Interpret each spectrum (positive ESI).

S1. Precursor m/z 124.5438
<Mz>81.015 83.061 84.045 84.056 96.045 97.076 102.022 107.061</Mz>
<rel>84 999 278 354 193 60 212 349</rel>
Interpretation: Not annotated. Eluted at 4.9 min.

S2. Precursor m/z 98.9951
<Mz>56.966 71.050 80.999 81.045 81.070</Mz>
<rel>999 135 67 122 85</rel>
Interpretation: Likely inorganic or metal-containing ion. A better scan would help confirm this. (p = 0.78). Eluted at 4.9 min.

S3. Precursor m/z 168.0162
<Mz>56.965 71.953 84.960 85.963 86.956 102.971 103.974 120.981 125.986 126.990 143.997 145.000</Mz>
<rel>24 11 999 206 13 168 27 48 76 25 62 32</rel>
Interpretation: Likely inorganic or metal-containing ion. (p = 0.80). Eluted at 4.9 min.

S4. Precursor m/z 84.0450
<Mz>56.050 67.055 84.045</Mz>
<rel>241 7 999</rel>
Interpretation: Likely formula C4H5NO ([M+H]+, ion C4H6NO+). (p = 0.80). Eluted at 4.9 min.
Peak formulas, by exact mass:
  m/z 56.050 C3H6N+
  m/z 84.045 C4H6NO+ precursor

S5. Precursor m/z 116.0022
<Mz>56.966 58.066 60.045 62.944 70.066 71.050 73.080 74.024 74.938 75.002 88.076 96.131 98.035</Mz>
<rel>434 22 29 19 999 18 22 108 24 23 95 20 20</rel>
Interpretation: Unassigned. Eluted at 4.9 min.

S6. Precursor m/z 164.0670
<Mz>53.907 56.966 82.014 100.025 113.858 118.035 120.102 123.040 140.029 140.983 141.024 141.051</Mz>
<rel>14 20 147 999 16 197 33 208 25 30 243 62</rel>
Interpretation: Probably not a sample metabolite as such: magnesium adduct ion, MgC6H10N3O+. (p = 0.56). Eluted at 4.9 min.

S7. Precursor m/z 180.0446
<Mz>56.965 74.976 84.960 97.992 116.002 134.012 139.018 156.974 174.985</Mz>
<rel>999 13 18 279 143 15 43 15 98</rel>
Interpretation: Probably not a sample metabolite as such: calcium adduct ion, CaC6H10N3O+. (p = 0.59). Eluted at 4.9 min.

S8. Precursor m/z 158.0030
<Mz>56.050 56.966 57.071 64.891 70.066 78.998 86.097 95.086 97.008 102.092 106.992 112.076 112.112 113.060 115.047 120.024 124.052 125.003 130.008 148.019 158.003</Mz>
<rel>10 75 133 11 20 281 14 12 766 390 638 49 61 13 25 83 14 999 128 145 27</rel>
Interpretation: Losses from the precursor: CO to 130.008. Eluted at 4.9 min.

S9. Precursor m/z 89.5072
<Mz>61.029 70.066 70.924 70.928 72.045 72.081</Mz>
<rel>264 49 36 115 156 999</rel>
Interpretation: Not annotated. Eluted at 5.0 min.

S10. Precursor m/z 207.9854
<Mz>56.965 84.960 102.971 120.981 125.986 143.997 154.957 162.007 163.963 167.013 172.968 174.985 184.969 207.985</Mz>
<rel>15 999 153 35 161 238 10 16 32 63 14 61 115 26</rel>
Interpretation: Likely inorganic or metal-containing ion. (p = 0.80). Eluted at 5.0 min.

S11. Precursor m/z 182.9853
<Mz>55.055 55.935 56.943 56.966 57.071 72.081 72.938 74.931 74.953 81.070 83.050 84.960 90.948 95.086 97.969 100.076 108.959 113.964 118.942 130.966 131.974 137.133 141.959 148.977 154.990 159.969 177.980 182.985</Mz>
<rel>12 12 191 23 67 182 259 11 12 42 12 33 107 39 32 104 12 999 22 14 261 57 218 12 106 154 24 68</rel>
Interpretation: Likely inorganic or metal-containing ion. (p = 0.80). Eluted at 5.0 min.

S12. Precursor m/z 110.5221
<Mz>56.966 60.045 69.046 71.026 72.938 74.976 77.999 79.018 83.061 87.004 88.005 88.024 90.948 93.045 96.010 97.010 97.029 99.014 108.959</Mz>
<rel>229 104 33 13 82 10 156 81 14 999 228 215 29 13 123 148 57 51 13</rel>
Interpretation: No confident match or formula. Eluted at 5.0 min.

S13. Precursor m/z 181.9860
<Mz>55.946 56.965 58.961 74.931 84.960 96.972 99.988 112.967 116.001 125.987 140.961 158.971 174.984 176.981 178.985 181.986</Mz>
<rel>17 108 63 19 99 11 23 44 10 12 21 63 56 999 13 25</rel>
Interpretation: Likely inorganic or metal-containing ion. (p = 0.80). Eluted at 5.0 min.

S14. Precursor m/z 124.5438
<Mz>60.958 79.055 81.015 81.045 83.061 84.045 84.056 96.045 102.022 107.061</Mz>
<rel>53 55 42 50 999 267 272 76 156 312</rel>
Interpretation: No annotation. Eluted at 5.0 min.

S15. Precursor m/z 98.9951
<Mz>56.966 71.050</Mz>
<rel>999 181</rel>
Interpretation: Likely inorganic or metal-containing ion. A better scan would help confirm this. (p = 0.78). Eluted at 5.0 min.

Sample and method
Acquired on: Q Exactive Plus
Study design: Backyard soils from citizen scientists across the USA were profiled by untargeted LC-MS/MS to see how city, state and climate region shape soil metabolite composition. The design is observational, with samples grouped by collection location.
Run details: extract: methanol/dichloromethane/ethyl acetate/acetonitrile 1:1:1:1; method: C18 reverse phase, positive mode, Q Exactive Plus; material: backyard soil; state: OK; setting: city: Oklahoma City
Dataset: Universtiy of Oklahoma USA soils 2019
Tags: soil, citizen science
Repository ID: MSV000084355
